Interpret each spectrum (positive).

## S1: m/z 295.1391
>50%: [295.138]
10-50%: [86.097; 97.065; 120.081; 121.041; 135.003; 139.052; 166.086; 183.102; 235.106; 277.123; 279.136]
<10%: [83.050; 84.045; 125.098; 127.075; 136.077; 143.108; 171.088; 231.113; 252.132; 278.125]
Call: By mass alone: 171.088 C6H11N4O2+, 120.081 C8H10N+, 97.065 C6H9O+, 86.097 C5H12N+, 84.045 C4H6NO+. Possible markers: 120.081 (phenylalanine immonium), 86.097 (leucine or isoleucine immonium), 84.045 (glutamate or glutamine fragment). Retention time: 58 s.

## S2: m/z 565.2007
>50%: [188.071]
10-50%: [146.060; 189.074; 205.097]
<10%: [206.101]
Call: Ranked ion formulas (unconfirmed): C30H33N2O7S+ 0.09. Retention time: 68 s.

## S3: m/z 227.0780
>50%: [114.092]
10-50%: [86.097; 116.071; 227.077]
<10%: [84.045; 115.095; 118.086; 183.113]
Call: Best ion formula, uncertain: C11H12N2NaO2+. The call may need more than this one scan. Retention time: 70 s.

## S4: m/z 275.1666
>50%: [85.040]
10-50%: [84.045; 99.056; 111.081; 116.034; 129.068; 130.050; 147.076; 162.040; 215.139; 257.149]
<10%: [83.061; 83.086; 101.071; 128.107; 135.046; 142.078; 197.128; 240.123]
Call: By mass alone: 111.081 C7H11O+, 83.086 C6H11+. Retention time: 90 s.

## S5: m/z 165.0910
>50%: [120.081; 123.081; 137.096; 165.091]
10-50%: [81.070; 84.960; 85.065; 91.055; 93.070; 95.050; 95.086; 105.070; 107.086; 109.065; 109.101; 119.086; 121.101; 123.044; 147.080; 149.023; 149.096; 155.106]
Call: Precursor loses H2O to 147.080, CO to 137.096, CO2 to 121.101, CH2O2 to 119.086. By mass alone: 123.044 C7H7O2+, 121.101 C9H13+, 120.081 C8H10N+, 119.086 C9H11+, 109.101 C8H13+, 109.065 C7H9O+, 107.086 C8H11+, 105.070 C8H9+, 95.086 C7H11+, 95.050 C6H7O+, 93.070 C7H9+, 91.055 C7H7+, 85.065 C5H9O+, 81.070 C6H9+. Possible markers: 120.081 (phenylalanine immonium). Retention time: 92 s.

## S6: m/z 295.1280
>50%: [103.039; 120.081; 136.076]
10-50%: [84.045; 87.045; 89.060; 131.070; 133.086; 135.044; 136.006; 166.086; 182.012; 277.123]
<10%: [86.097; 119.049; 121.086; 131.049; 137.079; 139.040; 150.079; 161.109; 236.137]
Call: Likely formula C14H18N2O5 ([M+H]+, ion C14H19N2O5+). Class: Carboxylic acids and derivatives. Confidence 0.82. Retention time: 100 s.
Fragment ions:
- 84.045 C4H6NO+
- 86.097 C5H12N+
- 87.045 C4H7O2+
- 89.060 C4H9O2+
- 103.039 C4H7O3+
- 119.049 C8H7O+
- 120.081 C8H10N+
- 131.049 C9H7O+
- 131.070 C6H11O3+
- 133.086 C6H13O3+
- 135.044 C8H7O2+
- 136.076 C8H10NO+
- 166.086 C9H12NO2+
Possible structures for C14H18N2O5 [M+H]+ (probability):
- 26% Glutamylphenylalanine, NC(CCC(=O)NC(Cc1ccccc1)C(=O)O)C(=O)O
- 4% YHP dipeptide, NC(Cc1ccc(O)cc1)C(=O)N1CC(O)CC1C(=O)O
- 70% other

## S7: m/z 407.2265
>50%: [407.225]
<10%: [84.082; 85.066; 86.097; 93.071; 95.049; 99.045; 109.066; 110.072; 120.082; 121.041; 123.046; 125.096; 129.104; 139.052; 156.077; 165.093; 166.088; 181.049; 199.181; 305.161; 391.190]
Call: By mass alone: 156.077 C6H10N3O2+, 95.049 C6H7O+, 86.097 C5H12N+. Possible markers: 86.097 (leucine or isoleucine immonium). Retention time: 134 s.

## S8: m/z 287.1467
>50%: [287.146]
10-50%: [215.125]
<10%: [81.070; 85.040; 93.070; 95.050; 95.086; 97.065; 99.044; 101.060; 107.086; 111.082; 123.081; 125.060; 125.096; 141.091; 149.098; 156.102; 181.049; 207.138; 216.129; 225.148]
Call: Likely formula C12H24O6 ([M+Na]+, ion C12H24NaO6+). Confidence 0.74. Retention time: 148 s.
Fragment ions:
- 81.070 C6H9+
- 93.070 C7H9+
- 95.050 C6H7O+
- 95.086 C7H11+
- 97.065 C6H9O+
- 99.044 C5H7O2+
- 101.060 C5H9O2+
- 107.086 C8H11+
- 125.060 C7H9O2+
- 141.091 C8H13O2+
- 215.125 C9H20NaO4+
- 287.146 C12H24NaO6+ precursor

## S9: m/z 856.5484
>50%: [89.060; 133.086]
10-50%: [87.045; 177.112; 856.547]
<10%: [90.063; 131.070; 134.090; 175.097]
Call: Best ion formula, uncertain: C38H82NO19+. Class: Organooxygen compounds. Confidence 0.66. Retention time: 167 s.
Fragment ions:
- 87.045 C4H7O2+
- 89.060 C4H9O2+
- 131.070 C6H11O3+
- 133.086 C6H13O3+
- 175.097 C8H15O4+
- 177.112 C8H17O4+
- 856.547 C38H82NO19+ precursor
Possible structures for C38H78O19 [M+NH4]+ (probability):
- 8% CCC(CO)(COCCOCCOCCOCCOCCOCCOCCOCCO)COCCOCCOCCOCCOCCOCCOCCOCCO (in silico)
- 4% OCCOCCOCCOCCOCCOCCOCCOCCOCCCCOCCOCCOCCOCCOCCOCCOCCOCCOCCO
- 88% other

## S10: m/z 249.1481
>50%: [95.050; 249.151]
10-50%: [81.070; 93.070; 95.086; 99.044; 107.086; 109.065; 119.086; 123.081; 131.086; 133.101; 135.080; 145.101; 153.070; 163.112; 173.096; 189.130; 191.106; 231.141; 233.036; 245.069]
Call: Ranked ion formulas (unconfirmed): C15H21O3+ 0.86. Assuming C15H21O3+: fragment formulas: 173.096 C12H13O+, 163.112 C11H15O+, 153.070 C12H9+, 145.101 C11H13+, 135.080 C9H11O+, 133.101 C10H13+, 131.086 C10H11+, 119.086 C9H11+, 109.065 C7H9O+, 107.086 C8H11+, 99.044 C5H7O2+, 95.086 C7H11+, 95.050 C6H7O+, 93.070 C7H9+, 81.070 C6H9+. Retention time: 169 s.

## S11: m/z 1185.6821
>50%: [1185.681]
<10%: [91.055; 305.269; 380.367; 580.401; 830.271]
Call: Best ion formula, uncertain: C52H106NaO27+. Another ion of the same compound would help confirm this. Confidence 0.75. Retention time: 186 s.
Fragment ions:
- 91.055 C7H7+
- 305.269 C17H37O4+
- 1185.681 C52H106NaO27+ precursor

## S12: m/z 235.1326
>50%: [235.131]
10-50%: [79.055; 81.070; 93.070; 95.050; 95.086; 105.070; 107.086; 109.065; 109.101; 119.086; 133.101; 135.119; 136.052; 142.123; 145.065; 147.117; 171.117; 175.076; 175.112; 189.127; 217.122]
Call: Precursor loses H2O to 217.122, CH2O2 to 189.127, C2H4O2 to 175.112, CH2O2 + H2O to 171.117. By mass alone: 171.117 C13H15+, 147.117 C11H15+, 133.101 C10H13+, 119.086 C9H11+, 109.101 C8H13+, 109.065 C7H9O+, 107.086 C8H11+, 105.070 C8H9+, 95.086 C7H11+, 95.050 C6H7O+, 93.070 C7H9+, 81.070 C6H9+, 79.055 C6H7+. Retention time: 207 s.

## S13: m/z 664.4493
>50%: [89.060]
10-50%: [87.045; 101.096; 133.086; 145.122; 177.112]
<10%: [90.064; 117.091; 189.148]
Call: Likely formula C30H62O14 ([M+NH4]+, ion C30H66NO14+). Class: Organooxygen compounds. This scan alone may not settle the call. Confidence 0.89. Retention time: 213 s.
Fragment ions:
- 87.045 C4H7O2+
- 89.060 C4H9O2+
- 101.096 C6H13O+
- 117.091 C6H13O2+
- 133.086 C6H13O3+
- 145.122 C8H17O2+
- 177.112 C8H17O4+
- 189.148 C10H21O3+
Possible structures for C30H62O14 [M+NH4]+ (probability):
- 15% CCCCOCCOCCOCCOCCOCCOCCOCCOCCOCCOCCOCCOCCOCCO (in silico)
- 4% CC(C)COCCOCCOCCOCCOCCOCCOCCOCCOCCOCCOCCOCCOCCO
- 81% other

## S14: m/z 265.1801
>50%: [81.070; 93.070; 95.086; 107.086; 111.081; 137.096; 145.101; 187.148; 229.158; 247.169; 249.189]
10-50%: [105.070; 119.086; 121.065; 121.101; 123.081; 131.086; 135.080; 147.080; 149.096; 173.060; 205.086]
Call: Precursor loses H2O to 247.169, 2 H2O to 229.158. By mass alone: 145.101 C11H13+, 131.086 C10H11+, 121.101 C9H13+, 121.065 C8H9O+, 119.086 C9H11+, 111.081 C7H11O+, 107.086 C8H11+, 105.070 C8H9+, 95.086 C7H11+, 93.070 C7H9+, 81.070 C6H9+. Retention time: 214 s.

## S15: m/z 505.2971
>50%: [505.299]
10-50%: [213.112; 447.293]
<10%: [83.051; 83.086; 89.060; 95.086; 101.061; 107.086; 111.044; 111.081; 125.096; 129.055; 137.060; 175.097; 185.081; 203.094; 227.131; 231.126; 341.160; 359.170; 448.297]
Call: Likely formula C23H46O10 ([M+Na]+, ion C23H46NaO10+). Another ion of the same compound would help confirm this. Confidence 0.86. Retention time: 224 s.
Fragment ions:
- 83.086 C6H11+
- 89.060 C4H9O2+
- 95.086 C7H11+
- 107.086 C8H11+
- 111.044 C6H7O2+
- 111.081 C7H11O+
- 129.055 C6H9O3+
- 137.060 C8H9O2+
- 175.097 C8H15O4+
- 185.081 C9H13O4+
- 213.112 C11H17O4+
- 359.170 C15H28NaO8+
- 447.293 C21H44NaO8+
- 505.299 C23H46NaO10+ precursor

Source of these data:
Sample origin: Homo sapiens
MS platform: Q Exactive
Preparation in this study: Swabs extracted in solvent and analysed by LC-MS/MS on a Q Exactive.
This injection: material: skin swab
Study: MS Group 3 through 3
MassIVE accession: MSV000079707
